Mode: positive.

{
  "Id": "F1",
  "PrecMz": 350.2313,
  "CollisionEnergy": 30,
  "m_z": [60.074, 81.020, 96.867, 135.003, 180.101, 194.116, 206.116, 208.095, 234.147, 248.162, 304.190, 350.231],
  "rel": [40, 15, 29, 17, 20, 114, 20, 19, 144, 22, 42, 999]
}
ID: [M+Na]+ of C18H33NO4, probably 10-nitrooleic acid, CCCCCCCCC(=CCCCCCCCC(=O)O)[N+](=O)[O-]. Estimated probability 0.71.
Structure candidates for C18H33NO4 [M+Na]+, most likely first: 10-nitrooleic acid, CCCCCCCCC(=CCCCCCCCC(=O)O)[N+](=O)[O-] 0.71 | not listed 0.29
Peak assignments: 180.101 C8H15NNaO2+ | 194.116 C9H17NNaO2+ | 206.116 C10H17NNaO2+ | 208.095 C9H15NNaO3+ | 234.147 C12H21NNaO2+ | 304.190 C16H27NNaO3+ (loss of C2H6O) | 350.231 C18H33NNaO4+ (precursor)

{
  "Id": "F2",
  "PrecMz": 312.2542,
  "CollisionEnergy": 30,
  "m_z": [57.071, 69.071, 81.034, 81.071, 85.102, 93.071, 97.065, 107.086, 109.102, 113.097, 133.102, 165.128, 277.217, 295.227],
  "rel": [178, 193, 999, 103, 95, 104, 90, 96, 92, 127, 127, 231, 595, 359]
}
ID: Ion C18H34NO3+, likely [M+NH4]+ of C18H30O3; structure open. Estimated probability 0.72.
Structure candidates for C18H30O3 [M+NH4]+, most likely first: 8-(5-hexylfuran-2-yl)octanoic acid, CCCCCCc1ccc(CCCCCCCC(=O)O)o1 0.42 | 5-pentyl-2-furannonanoic acid, CCCCCc1ccc(CCCCCCCCC(=O)O)o1 0.04 | not listed 0.54
Peak assignments: 57.071 C4H9+ | 69.071 C5H9+ | 81.034 C5H5O+ | 81.071 C6H9+ | 85.102 C6H13+ | 93.071 C7H9+ | 97.065 C6H9O+ | 107.086 C8H11+ | 109.102 C8H13+ | 113.097 C7H13O+ | 133.102 C10H13+ | 165.128 C11H17O+ | 277.217 C18H29O2+ (loss of H2O + NH3)

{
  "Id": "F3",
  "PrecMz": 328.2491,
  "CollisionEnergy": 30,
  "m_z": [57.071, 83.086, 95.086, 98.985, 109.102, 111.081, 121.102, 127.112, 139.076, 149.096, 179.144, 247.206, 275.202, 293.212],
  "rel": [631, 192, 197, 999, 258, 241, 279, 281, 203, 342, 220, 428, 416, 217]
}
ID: Composition C18H34NO4+; not identified further. Estimated probability 0.98.
Peak assignments: 57.071 C4H9+ | 83.086 C6H11+ | 95.086 C7H11+ | 109.102 C8H13+ | 111.081 C7H11O+ | 121.102 C9H13+ | 127.112 C8H15O+ | 139.076 C8H11O2+ | 149.096 C10H13O+ | 179.144 C12H19O+ | 247.206 C17H27O+ (loss of CH7NO3) | 275.202 C18H27O2+ (loss of 2 H2O + NH3) | 293.212 C18H29O3+ (loss of H2O + NH3)

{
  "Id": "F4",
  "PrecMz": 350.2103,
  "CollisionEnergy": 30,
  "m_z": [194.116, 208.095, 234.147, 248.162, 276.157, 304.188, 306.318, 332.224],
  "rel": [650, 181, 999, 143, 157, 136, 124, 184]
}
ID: Composition C18H33KNO3+; not identified further. Another ion of the same compound would help confirm this.

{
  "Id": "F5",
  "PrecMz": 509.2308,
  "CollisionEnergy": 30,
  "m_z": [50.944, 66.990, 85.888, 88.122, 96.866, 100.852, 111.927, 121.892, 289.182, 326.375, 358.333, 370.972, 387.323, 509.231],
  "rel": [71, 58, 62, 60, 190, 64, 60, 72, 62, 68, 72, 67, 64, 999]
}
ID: Composition C28H38KO6+; not identified further. Another ion of the same compound would help confirm this.

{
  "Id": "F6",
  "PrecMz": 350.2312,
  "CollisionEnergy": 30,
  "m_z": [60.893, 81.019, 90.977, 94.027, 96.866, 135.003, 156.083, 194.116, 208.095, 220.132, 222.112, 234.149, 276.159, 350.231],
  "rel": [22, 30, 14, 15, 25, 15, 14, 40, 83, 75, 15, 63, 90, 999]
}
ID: Best ion formula, uncertain: C18H33NNaO4+. Estimated probability 0.83.
Peak assignments: 81.019 CH5O4+ | 94.027 C3H5NNaO+ | 194.116 C9H17NNaO2+ | 208.095 C9H15NNaO3+ | 220.132 C11H19NNaO2+ | 222.112 C10H17NNaO3+ | 234.149 C12H21NNaO2+ | 276.159 C14H23NNaO3+ (loss of C4H10O) | 350.231 C18H33NNaO4+ (precursor)

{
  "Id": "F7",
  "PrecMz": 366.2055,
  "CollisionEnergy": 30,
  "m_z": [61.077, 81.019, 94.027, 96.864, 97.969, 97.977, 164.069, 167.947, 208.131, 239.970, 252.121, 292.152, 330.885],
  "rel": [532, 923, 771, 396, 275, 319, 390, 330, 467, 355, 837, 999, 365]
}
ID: Best ion formula, uncertain: C18H33KNO4+. Another ion of the same compound would help confirm this. Much of the strong signal is not assigned to this ion.

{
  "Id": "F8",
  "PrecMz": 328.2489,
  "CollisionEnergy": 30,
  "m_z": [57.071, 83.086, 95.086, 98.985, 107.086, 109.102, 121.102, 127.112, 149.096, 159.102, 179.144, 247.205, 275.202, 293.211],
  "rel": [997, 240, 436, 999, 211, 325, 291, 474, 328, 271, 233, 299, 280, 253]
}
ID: Ion C18H34NO4+, likely [M+NH4]+ of C18H30O4; structure open. Estimated probability 0.94.
Peak assignments: 57.071 C4H9+ | 83.086 C6H11+ | 95.086 C7H11+ | 107.086 C8H11+ | 109.102 C8H13+ | 121.102 C9H13+ | 127.112 C8H15O+ | 149.096 C10H13O+ | 159.102 C8H15O3+ | 179.144 C12H19O+ | 275.202 C18H27O2+ (loss of 2 H2O + NH3)

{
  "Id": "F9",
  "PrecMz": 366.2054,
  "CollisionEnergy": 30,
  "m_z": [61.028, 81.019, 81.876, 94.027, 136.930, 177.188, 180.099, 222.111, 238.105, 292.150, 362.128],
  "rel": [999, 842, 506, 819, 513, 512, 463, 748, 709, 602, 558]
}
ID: Composition C18H33KNO4+; not identified further. Another ion of the same compound would help confirm this.

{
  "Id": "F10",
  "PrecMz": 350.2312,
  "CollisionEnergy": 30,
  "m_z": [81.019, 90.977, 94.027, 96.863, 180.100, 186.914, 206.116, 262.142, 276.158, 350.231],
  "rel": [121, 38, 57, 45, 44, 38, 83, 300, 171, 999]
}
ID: Best ion formula, uncertain: C18H33NNaO4+. Estimated probability 0.85.
Peak assignments: 81.019 CH5O4+ | 94.027 C3H5NNaO+ | 180.100 C8H15NNaO2+ | 206.116 C10H17NNaO2+ | 262.142 C13H21NNaO3+ (loss of C5H12O) | 276.158 C14H23NNaO3+ (loss of C4H10O) | 350.231 C18H33NNaO4+ (precursor)

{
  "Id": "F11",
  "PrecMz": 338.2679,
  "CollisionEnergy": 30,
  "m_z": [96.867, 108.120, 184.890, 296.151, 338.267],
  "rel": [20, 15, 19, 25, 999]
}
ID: Composition C18H37NNaO3+; not identified further. Another ion of the same compound would help confirm this.

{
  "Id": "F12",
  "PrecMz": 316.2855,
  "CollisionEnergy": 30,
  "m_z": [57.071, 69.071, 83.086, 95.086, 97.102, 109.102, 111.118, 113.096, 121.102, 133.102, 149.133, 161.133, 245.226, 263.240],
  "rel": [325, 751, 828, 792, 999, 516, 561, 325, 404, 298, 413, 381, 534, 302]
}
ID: Ion C18H38NO3+, likely [M+NH4]+ of C18H34O3; structure open. Estimated probability 0.75.
Structure candidates for C18H34O3 [M+NH4]+, most likely first: FA 18:1+1O, CCCCCCCCC1OC1CCCCCCCC(=O)O 0.30 | 10-Oxooctadecanoic acid, CCCCCCCCC(=O)CCCCCCCCC(=O)O 0.09 | not listed 0.61
Peak assignments: 57.071 C4H9+ | 69.071 C5H9+ | 83.086 C6H11+ | 95.086 C7H11+ | 97.102 C7H13+ | 109.102 C8H13+ | 111.118 C8H15+ | 113.096 C7H13O+ | 121.102 C9H13+ | 133.102 C10H13+ | 149.133 C11H17+ | 161.133 C12H17+

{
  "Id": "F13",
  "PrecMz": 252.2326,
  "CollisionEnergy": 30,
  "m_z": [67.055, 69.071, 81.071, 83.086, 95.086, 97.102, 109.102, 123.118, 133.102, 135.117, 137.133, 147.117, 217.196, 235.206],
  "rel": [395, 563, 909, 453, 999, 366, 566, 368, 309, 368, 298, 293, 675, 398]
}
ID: A weak lead: FA 16:2 amide, C16H29NO, [M+H]+. Estimated probability 0.54.
Peak assignments: 67.055 C5H7+ | 69.071 C5H9+ | 81.071 C6H9+ | 83.086 C6H11+ | 95.086 C7H11+ | 97.102 C7H13+ | 109.102 C8H13+ | 123.118 C9H15+ | 133.102 C10H13+ | 135.117 C10H15+ | 137.133 C10H17+ | 217.196 C16H25+ (loss of H2O + NH3) | 235.206 C16H27O+ (loss of NH3)

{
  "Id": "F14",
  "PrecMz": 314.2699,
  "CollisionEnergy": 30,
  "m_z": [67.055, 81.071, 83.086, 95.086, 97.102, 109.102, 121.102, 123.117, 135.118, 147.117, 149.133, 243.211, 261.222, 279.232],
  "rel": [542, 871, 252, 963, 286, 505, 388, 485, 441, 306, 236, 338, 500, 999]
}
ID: Composition C18H36NO3+; not identified further. Estimated probability 1.00.
Peak assignments: 67.055 C5H7+ | 81.071 C6H9+ | 83.086 C6H11+ | 95.086 C7H11+ | 97.102 C7H13+ | 109.102 C8H13+ | 121.102 C9H13+ | 123.117 C9H15+ | 135.118 C10H15+ | 147.117 C11H15+ | 149.133 C11H17+ | 243.211 C18H27+ (loss of H9NO3) | 261.222 C18H29O+ (loss of 2 H2O + NH3)

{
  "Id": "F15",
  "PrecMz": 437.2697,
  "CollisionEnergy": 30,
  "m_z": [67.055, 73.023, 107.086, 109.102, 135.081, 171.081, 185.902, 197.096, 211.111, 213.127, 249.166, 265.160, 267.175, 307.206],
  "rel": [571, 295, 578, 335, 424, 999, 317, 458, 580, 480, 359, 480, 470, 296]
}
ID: Best ion formula, uncertain: C28H37O4+. Estimated probability 0.79.
Peak assignments: 67.055 C5H7+ | 107.086 C8H11+ | 109.102 C8H13+ | 135.081 C9H11O+ | 171.081 C12H11O+ | 265.160 C19H21O+

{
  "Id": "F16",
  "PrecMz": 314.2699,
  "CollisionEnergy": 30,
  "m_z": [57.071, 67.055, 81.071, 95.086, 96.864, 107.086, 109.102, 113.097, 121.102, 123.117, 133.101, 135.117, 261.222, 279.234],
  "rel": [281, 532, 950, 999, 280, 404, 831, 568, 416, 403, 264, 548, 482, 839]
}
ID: A weak lead: FA 18:2;O, C18H32O3, [M+NH4]+. Estimated probability 0.61.
Peak assignments: 57.071 C4H9+ | 67.055 C5H7+ | 81.071 C6H9+ | 95.086 C7H11+ | 107.086 C8H11+ | 109.102 C8H13+ | 113.097 C7H13O+ | 121.102 C9H13+ | 123.117 C9H15+ | 133.101 C10H13+ | 135.117 C10H15+ | 261.222 C18H29O+ (loss of 2 H2O + NH3) | 279.234 C18H31O2+ (loss of H2O + NH3)

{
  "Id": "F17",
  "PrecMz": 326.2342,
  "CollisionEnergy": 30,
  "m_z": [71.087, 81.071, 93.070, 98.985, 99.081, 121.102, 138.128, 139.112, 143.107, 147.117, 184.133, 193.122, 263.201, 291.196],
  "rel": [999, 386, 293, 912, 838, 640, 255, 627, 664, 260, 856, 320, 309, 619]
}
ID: Best ion formula, uncertain: C18H32NO4+. Estimated probability 0.83.
Peak assignments: 71.087 C5H11+ | 81.071 C6H9+ | 93.070 C7H9+ | 99.081 C6H11O+ | 121.102 C9H13+ | 138.128 C9H16N+ | 139.112 C9H15O+ | 143.107 C8H15O2+ | 147.117 C11H15+ | 184.133 C10H18NO2+ | 193.122 C12H17O2+ | 263.201 C17H27O2+ (loss of CH5NO2) | 291.196 C18H27O3+ (loss of H2O + NH3)

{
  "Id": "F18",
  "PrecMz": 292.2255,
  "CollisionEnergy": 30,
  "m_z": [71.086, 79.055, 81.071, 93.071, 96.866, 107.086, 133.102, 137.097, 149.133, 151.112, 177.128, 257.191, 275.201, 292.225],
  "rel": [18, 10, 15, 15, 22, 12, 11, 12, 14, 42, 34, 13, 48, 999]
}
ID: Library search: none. No formula scored well. By mass alone: 151.112 C10H15O+, 149.133 C11H17+, 107.086 C8H11+, 81.071 C6H9+, 79.055 C6H7+, 71.086 C5H11+.

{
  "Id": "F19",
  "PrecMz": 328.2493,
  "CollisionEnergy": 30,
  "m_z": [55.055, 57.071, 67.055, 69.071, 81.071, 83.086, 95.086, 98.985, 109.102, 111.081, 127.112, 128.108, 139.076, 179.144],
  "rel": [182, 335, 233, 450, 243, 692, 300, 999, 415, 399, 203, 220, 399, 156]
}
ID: Ion C18H34NO4+, likely [M+H]+ of C18H33NO4; structure open. Estimated probability 0.82.
Structure candidates for C18H33NO4 [M+H]+, most likely first: 9-nitrooctadecenoic acid, CCCCCCCCC=C(CCCCCCCC(=O)O)[N+](=O)[O-] 0.25 | 10-nitrooleic acid, CCCCCCCCC(=CCCCCCCCC(=O)O)[N+](=O)[O-] 0.19 | not listed 0.56
Peak assignments: 55.055 C4H7+ | 57.071 C4H9+ | 67.055 C5H7+ | 69.071 C5H9+ | 81.071 C6H9+ | 83.086 C6H11+ | 95.086 C7H11+ | 109.102 C8H13+ | 111.081 C7H11O+ | 127.112 C8H15O+ | 128.108 C7H14NO+ | 139.076 C8H11O2+ | 179.144 C12H19O+

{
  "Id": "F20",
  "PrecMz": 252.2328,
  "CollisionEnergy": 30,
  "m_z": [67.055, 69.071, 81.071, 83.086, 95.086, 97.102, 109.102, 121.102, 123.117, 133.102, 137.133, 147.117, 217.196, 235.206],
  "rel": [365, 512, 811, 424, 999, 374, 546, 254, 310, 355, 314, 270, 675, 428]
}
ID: A weak lead: FA 16:2 amide, C16H29NO, [M+H]+. Estimated probability 0.54.
Peak assignments: 67.055 C5H7+ | 69.071 C5H9+ | 81.071 C6H9+ | 83.086 C6H11+ | 95.086 C7H11+ | 97.102 C7H13+ | 109.102 C8H13+ | 121.102 C9H13+ | 123.117 C9H15+ | 133.102 C10H13+ | 137.133 C10H17+ | 217.196 C16H25+ (loss of H2O + NH3) | 235.206 C16H27O+ (loss of NH3)

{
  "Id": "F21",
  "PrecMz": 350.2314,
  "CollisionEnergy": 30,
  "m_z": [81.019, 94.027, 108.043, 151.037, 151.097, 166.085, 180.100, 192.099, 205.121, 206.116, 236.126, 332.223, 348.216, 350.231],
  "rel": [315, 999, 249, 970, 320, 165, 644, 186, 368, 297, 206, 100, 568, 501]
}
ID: Ion C18H33NNaO4+, likely [M+Na]+ of C18H33NO4; structure open. A better scan would help confirm this. Estimated probability 0.75.
Peak assignments: 81.019 CH5O4+ | 94.027 C3H5NNaO+ | 108.043 C4H7NNaO+ | 151.037 C6H8NaO3+ | 151.097 C6H15O4+ | 166.085 C7H13NNaO2+ | 180.100 C8H15NNaO2+ | 205.121 C11H18NaO2+ | 206.116 C10H17NNaO2+ | 236.126 C11H19NNaO3+ | 350.231 C18H33NNaO4+ (precursor)

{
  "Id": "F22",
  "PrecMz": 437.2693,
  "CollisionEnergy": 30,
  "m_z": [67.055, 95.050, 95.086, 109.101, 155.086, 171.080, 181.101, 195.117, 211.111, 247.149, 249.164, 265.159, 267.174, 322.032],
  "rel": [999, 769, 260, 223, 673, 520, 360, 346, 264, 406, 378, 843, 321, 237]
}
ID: Best ion formula, uncertain: C28H37O4+. Estimated probability 0.51.
Peak assignments: 67.055 C5H7+ | 95.050 C6H7O+ | 95.086 C7H11+ | 109.101 C8H13+ | 155.086 C12H11+ | 181.101 C14H13+ | 247.149 C19H19+

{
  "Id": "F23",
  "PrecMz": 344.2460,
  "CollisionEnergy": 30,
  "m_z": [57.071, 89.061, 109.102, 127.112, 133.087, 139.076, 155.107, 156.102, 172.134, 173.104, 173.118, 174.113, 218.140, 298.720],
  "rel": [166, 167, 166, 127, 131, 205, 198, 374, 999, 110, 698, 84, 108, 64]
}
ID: Best ion formula, uncertain: C18H34NO5+. Estimated probability 0.83.
Peak assignments: 57.071 C4H9+ | 109.102 C8H13+ | 127.112 C8H15O+ | 139.076 C8H11O2+ | 155.107 C9H15O2+ | 156.102 C8H14NO2+ | 172.134 C9H18NO2+ | 173.118 C9H17O3+ | 174.113 C8H16NO3+ | 218.140 C10H20NO4+

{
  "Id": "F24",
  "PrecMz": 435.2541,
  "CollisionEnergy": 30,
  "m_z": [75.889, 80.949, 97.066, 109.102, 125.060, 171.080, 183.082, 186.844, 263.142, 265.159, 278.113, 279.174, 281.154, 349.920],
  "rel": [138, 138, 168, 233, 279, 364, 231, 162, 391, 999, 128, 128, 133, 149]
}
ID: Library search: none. No formula scored well. By mass alone: 109.102 C8H13+, 97.066 C6H9O+.

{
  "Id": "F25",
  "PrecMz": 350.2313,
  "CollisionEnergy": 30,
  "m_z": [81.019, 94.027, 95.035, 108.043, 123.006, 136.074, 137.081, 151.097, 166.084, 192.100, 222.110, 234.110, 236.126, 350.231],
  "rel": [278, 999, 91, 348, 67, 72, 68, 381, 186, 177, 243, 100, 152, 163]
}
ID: Ion C18H33NNaO4+, likely [M+Na]+ of C18H33NO4; structure open. Estimated probability 0.79.
Peak assignments: 81.019 CH5O4+ | 94.027 C3H5NNaO+ | 95.035 C2H7O4+ | 108.043 C4H7NNaO+ | 123.006 C4H4NaO3+ | 136.074 C6H11NNaO+ | 137.081 C5H13O4+ | 151.097 C6H15O4+ | 166.084 C7H13NNaO2+ | 192.100 C9H15NNaO2+ | 222.110 C10H17NNaO3+ | 236.126 C11H19NNaO3+ | 350.231 C18H33NNaO4+ (precursor)

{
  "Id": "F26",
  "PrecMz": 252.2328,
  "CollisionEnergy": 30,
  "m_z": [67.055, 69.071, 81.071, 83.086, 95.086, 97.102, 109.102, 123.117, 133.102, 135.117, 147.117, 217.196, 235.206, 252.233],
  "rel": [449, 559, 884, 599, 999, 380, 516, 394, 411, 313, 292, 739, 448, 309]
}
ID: A weak lead: FA 16:2 amide, C16H29NO, [M+H]+. Estimated probability 0.54.
Peak assignments: 67.055 C5H7+ | 69.071 C5H9+ | 81.071 C6H9+ | 83.086 C6H11+ | 95.086 C7H11+ | 97.102 C7H13+ | 109.102 C8H13+ | 123.117 C9H15+ | 133.102 C10H13+ | 135.117 C10H15+ | 217.196 C16H25+ (loss of H2O + NH3) | 235.206 C16H27O+ (loss of NH3) | 252.233 C16H30NO+ (precursor)

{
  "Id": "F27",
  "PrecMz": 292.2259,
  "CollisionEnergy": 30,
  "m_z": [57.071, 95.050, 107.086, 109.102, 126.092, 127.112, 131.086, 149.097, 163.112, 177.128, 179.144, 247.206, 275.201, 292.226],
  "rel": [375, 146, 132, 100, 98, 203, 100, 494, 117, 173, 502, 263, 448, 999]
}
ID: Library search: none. No formula scored well. Mass differences fit NH3 to 275.201. By mass alone: 149.097 C10H13O+, 131.086 C10H11+, 127.112 C8H15O+, 126.092 C7H12NO+, 109.102 C8H13+.

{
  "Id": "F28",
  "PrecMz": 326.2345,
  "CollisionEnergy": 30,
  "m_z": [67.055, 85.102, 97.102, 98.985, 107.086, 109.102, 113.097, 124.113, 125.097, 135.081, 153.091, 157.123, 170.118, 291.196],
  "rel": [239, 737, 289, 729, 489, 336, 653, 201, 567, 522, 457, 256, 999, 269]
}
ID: Best ion formula, uncertain: C18H32NO4+. Estimated probability 0.59.
Peak assignments: 67.055 C5H7+ | 85.102 C6H13+ | 97.102 C7H13+ | 107.086 C8H11+ | 109.102 C8H13+ | 113.097 C7H13O+ | 124.113 C8H14N+ | 125.097 C8H13O+ | 135.081 C9H11O+ | 153.091 C9H13O2+ | 157.123 C9H17O2+ | 170.118 C9H16NO2+ | 291.196 C18H27O3+ (loss of H2O + NH3)

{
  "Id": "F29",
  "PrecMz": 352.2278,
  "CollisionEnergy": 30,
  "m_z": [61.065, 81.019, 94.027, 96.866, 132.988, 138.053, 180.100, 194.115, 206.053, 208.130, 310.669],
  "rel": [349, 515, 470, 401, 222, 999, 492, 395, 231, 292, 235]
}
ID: Best ion formula, uncertain: C18H33NNaO4+. The selected precursor is its M+2 isotope peak. Estimated probability 0.68.
